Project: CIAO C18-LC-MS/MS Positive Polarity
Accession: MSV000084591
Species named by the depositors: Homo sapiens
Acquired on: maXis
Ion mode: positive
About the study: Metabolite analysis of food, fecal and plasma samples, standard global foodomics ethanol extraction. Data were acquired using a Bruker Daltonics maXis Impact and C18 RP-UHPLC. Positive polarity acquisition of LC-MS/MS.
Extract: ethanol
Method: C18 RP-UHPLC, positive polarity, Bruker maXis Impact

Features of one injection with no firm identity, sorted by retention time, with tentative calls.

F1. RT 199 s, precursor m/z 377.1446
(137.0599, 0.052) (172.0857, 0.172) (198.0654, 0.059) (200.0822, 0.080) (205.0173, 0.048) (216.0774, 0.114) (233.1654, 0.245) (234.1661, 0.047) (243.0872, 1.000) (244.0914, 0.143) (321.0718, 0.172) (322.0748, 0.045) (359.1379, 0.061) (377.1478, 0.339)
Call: Likely Riboflavin, Cc1cc2nc3c(=O)[nH]c(=O)nc-3n(CC(O)C(O)C(O)CO)c2cc1C (C17H20N4O6, [M+H]+). Class: Pteridines and derivatives. Confidence 0.88.
Possible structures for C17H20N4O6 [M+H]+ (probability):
Riboflavin, Cc1cc2nc3c(=O)[nH]c(=O)nc-3n(CC(O)C(O)C(O)CO)c2cc1C: 0.88
something else: 0.12

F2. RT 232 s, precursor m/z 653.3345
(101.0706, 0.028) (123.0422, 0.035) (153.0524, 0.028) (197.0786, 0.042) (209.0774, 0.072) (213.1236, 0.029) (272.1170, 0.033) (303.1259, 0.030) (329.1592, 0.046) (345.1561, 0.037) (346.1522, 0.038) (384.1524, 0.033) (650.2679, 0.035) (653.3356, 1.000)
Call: Ion formula probably C28H54NaO15+. Another ion of the same compound would help confirm this.

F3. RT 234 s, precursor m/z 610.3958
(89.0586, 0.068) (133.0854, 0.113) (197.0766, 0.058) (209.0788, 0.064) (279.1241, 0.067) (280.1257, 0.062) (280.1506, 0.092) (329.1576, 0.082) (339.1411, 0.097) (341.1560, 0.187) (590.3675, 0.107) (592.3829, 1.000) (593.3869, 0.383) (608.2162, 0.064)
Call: Mass differences fit H2O to 592.3829. Ion formula probably C33H56NO9+. This scan alone may not settle the call. Confidence 0.71.
Possible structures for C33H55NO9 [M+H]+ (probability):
CC1C2C(CC3C4CCC5CC(OC6OC(CO)C(O)C(O)C6O)CCC5(C)C4CCC32C)OC12NCC(CO)CC2O (in silico): 0.11
something else: 0.89

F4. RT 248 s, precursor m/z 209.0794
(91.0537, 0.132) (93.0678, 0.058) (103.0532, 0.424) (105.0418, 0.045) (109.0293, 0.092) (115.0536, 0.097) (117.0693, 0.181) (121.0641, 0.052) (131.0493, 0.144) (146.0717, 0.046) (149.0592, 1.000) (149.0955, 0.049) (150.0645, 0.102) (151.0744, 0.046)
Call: By mass alone: 117.0693 C9H9+, 103.0532 C8H7+, 91.0537 C7H7+. Formula: undetermined. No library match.

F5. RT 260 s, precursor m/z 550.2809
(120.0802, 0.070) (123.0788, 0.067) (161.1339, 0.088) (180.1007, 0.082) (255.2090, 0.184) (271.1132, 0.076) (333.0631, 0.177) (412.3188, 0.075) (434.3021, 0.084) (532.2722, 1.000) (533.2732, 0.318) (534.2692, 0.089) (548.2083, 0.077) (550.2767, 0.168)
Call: Composition C27H45NNaO7S+; not identified further. Another ion of the same compound would help confirm this.

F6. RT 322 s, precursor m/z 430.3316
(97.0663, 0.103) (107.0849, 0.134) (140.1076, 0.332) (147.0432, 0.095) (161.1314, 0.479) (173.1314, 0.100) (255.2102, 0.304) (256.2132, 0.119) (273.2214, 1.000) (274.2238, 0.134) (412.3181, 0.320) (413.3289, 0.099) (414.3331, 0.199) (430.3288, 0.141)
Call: Fragment formulas: 412.3181 C27H42NO2+, 255.2102 C19H27+, 173.1314 C13H17+, 161.1314 C12H17+, 147.0432 C9H7O2+, 107.0849 C8H11+. Likely formula C27H43NO3 ([M+H]+, ion C27H44NO3+).

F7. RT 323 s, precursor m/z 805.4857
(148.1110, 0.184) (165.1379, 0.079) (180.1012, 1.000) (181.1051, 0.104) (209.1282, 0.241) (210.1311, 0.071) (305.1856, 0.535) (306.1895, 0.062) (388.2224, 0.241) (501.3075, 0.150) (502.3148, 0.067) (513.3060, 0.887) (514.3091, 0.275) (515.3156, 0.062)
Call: By mass alone: 165.1379 C10H17N2+, 148.1110 C10H14N+. Formula: undetermined. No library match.

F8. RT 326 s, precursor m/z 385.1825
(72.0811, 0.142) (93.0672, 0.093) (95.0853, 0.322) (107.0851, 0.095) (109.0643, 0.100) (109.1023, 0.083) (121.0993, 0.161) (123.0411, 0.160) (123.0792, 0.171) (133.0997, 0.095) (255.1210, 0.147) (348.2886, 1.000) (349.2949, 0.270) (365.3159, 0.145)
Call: By mass alone: 109.0643 C7H9O+, 107.0851 C8H11+, 95.0853 C7H11+. Formula: undetermined. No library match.

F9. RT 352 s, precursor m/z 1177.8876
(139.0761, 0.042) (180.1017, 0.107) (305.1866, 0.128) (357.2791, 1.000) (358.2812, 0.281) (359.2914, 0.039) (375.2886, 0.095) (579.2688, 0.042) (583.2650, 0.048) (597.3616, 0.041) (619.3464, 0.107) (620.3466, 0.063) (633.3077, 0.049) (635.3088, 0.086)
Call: Ion formula probably C71H122N2O9P+.

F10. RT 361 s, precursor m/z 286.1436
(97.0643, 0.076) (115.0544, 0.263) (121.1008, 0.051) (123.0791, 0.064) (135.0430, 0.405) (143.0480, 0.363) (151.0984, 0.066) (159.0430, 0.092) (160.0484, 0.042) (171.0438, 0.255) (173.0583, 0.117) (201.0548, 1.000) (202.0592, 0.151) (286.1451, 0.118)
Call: Fragments: 171.0438 C11H7O2+, 143.0480 C10H7O+, 135.0430 C8H7O2+, 115.0544 C9H7+. Composition C17H20NO3+; not identified further. Class: Benzodioxoles. Confidence 1.00.

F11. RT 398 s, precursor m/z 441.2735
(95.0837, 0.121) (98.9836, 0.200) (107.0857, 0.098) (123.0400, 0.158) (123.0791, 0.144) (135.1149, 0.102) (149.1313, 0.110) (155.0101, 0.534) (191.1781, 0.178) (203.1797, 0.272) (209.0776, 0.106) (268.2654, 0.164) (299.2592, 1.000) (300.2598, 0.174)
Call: By mass alone: 149.1313 C11H17+. Formula: undetermined. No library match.

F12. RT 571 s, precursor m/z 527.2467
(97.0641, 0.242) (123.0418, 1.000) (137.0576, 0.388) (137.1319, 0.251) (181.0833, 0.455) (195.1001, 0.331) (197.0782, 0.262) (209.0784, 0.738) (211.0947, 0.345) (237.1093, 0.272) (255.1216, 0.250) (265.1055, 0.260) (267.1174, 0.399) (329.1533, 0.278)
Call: By mass alone: 137.1319 C10H17+, 97.0641 C6H9O+. Formula: undetermined. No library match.
